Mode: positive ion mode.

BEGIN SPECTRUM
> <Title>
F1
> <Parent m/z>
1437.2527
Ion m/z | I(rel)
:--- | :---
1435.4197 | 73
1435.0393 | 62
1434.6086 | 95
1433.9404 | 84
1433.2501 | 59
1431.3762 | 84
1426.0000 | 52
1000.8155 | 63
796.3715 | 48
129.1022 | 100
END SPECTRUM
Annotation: Low-mass fragments fit 129.1022 C6H13N2O+. Observed at 7.8 min.

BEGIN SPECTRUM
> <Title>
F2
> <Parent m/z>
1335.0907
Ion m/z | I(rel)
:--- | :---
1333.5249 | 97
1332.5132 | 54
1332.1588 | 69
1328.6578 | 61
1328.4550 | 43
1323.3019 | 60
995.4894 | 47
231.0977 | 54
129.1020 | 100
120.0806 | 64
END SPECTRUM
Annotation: Low-mass fragments fit 129.1020 C6H13N2O+, 120.0806 C8H10N+. Often a marker: 120.0806 (phenylalanine immonium); isomers are possible. Observed at 7.8 min.

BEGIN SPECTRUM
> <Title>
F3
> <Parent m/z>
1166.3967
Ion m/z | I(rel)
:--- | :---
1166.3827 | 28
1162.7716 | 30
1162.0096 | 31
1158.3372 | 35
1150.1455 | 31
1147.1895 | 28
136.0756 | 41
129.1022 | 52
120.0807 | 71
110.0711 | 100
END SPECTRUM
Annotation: Low-mass fragments fit 136.0756 C8H10NO+, 129.1022 C6H13N2O+, 120.0807 C8H10N+, 110.0711 C5H8N3+. Often a marker: 136.0756 (tyrosine immonium), 120.0807 (phenylalanine immonium), 110.0711 (histidine immonium); isomers are possible. Observed at 7.8 min.

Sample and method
MS platform: Orbitrap Fusion Lumos
Preparation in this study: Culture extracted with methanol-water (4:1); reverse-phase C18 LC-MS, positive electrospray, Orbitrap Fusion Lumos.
Study design: Bifidobacterium longum was grown for 8 hours with or without a bile salt hydrolase inhibitor (GR-7) and with cholic acid and deoxycholic acid. The study examines how inhibiting bile salt hydrolase changes the metabolome, with media and blank controls.
Sample metadata: run type: pooled QC; method: C18 reverse phase, positive ESI, Orbitrap Fusion Lumos
Title: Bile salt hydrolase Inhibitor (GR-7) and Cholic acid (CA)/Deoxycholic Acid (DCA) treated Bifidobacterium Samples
